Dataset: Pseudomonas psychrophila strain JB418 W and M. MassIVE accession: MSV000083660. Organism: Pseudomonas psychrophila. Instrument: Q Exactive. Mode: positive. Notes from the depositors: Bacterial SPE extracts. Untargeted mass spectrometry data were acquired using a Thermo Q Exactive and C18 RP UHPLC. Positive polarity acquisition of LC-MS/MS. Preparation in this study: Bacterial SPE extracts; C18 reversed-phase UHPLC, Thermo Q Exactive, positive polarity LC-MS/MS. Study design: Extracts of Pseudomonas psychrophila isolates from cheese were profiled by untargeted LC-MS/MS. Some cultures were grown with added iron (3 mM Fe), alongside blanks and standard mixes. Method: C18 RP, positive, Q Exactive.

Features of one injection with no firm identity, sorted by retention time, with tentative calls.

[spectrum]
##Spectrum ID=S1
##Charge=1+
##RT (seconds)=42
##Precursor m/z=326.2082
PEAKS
61.0112=402
70.0655=8677 = C4H8N+
72.0810=322
84.0446=666 = C4H6NO+
84.0809=1396 = C5H10N+
86.0966=2593 = C5H12N+
98.0601=696 = C5H8NO+
110.0715=441 = C5H8N3+
116.0706=2278 = C5H10NO2+
126.0554=561 = C6H8NO2+
129.1024=412 = C6H13N2O+ (loss of C10H15NO3)
167.1184=346
183.1492=2156 = C10H19N2O+ (loss of C6H9NO3)
195.1128=1108 = C10H15N2O2+ (loss of C6H13NO2)
211.1444=2646 = C11H19N2O2+ (loss of C5H9NO2)
213.1236=10000 = C10H17N2O3+ (loss of C6H11NO)
214.1255=311
Call: [M+H]+ of C16H27N3O4; a weak lead is Ile-Pro-Pro, CCC(C)C(N)C(=O)N1CCCC1C(=O)N1CCCC1C(=O)O or something close to it. Likely class: Polypeptides.
Chance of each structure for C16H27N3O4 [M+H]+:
  0.56 Ile-Pro-Pro, CCC(C)C(N)C(=O)N1CCCC1C(=O)N1CCCC1C(=O)O
  0.13 Leu-Pro-Pro, CC(C)CC(N)C(=O)N1CCCC1C(=O)N1CCCC1C(=O)O
  0.31 something else

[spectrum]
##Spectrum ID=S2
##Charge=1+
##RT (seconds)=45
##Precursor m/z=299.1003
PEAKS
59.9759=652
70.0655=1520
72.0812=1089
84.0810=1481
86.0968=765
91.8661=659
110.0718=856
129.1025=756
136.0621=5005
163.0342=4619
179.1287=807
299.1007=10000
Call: Composition C14H16N2NaO4+; not identified further. Another ion of the same compound would help confirm this.

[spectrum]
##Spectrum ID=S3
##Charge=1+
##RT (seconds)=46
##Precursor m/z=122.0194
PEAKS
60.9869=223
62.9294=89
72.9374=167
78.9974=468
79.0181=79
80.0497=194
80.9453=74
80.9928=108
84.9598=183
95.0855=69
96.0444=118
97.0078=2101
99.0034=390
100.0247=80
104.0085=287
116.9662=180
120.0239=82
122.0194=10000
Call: Mass differences fit H2O to 104.0085. No confident formula. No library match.

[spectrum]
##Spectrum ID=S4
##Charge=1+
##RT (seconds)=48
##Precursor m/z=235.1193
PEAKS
70.0655=1304 = C4H8N+ (loss of C7H7N3O2)
84.0448=625 = C4H6NO+ (loss of C7H9N3O)
85.0287=574 = C4H5O2+ (loss of C7H10N4)
91.8680=840
110.0715=2634 = C5H8N3+ (loss of C6H7NO2)
140.0100=493
162.1013=617
204.8288=596
235.1196=10000 = precursor
Call: Tentatively Cyclo(his-pro), O=C1C(Cc2cnc[nH]2)N=C(O)C2CCCN12 (C11H14N4O2, [M+H]+). Likely class: Carboxylic acids and derivatives.
Chance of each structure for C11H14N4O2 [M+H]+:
  0.66 Cyclo(his-pro), O=C1C(Cc2cnc[nH]2)N=C(O)C2CCCN12
  0.34 something else

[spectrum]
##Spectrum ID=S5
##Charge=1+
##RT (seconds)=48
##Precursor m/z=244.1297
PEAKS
70.0656=10000 = C4H8N+ (loss of C6H10N2O4)
84.0445=317
130.0500=1738 = C5H8NO3+ (loss of C5H10N2O)
147.0766=4448 = C5H11N2O3+ (loss of C5H7NO)
164.0710=393
227.1029=740 = C10H15N2O4+ (loss of NH3)
244.1296=3313 = precursor
Call: [M+H]+ of C10H17N3O4; probably Pro-Gln, NC(=O)CCC(NC(=O)C1CCCN1)C(=O)O or a near isomer. Likely class: Carboxylic acids and derivatives.
Chance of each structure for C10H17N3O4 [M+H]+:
  0.42 Pro-Gln, NC(=O)CCC(NC(=O)C1CCCN1)C(=O)O
  0.58 something else

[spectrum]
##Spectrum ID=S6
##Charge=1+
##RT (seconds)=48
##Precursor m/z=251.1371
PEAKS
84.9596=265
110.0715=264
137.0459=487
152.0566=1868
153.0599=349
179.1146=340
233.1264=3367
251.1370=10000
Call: Mass differences fit H2O to 233.1264. No confident formula. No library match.

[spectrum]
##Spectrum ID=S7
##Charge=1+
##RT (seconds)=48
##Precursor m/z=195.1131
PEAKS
58.0657=1125 = C3H8N+ (loss of C7H7NO2)
59.0688=183
70.0655=5054 = C4H8N+ (loss of C6H7NO2)
84.9597=887
89.0600=300
91.8666=208
98.0602=1956 = C5H8NO+ (loss of C5H7NO)
107.0492=394 = C7H7O+ (loss of C3H8N2O)
125.0715=210 = C6H9N2O+ (loss of C4H6O)
135.0441=3330 = C8H7O2+ (loss of C2H8N2)
136.0474=537
152.1071=935 = C9H14NO+ (loss of HNCO)
153.1109=222
157.0730=182
172.9516=445
195.1124=10000 = precursor
Call: [M+H]+ of C10H14N2O2; a weak lead is O=C1C2CCCN2C(=O)C2CCCN12 or something close to it. A better scan would help confirm this.
Chance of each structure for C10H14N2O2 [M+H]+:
  0.56 O=C1C2CCCN2C(=O)C2CCCN12
  0.08 C=CCC1NC(=O)C2CCCN2C1=O
  0.36 something else

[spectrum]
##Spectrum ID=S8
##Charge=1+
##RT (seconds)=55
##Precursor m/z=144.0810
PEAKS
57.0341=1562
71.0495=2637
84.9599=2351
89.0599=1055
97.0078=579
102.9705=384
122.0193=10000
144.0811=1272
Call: Tentative composition C10H10N+. May be an in-source fragment. Some main peaks are unassigned, so the spectrum may be mixed.
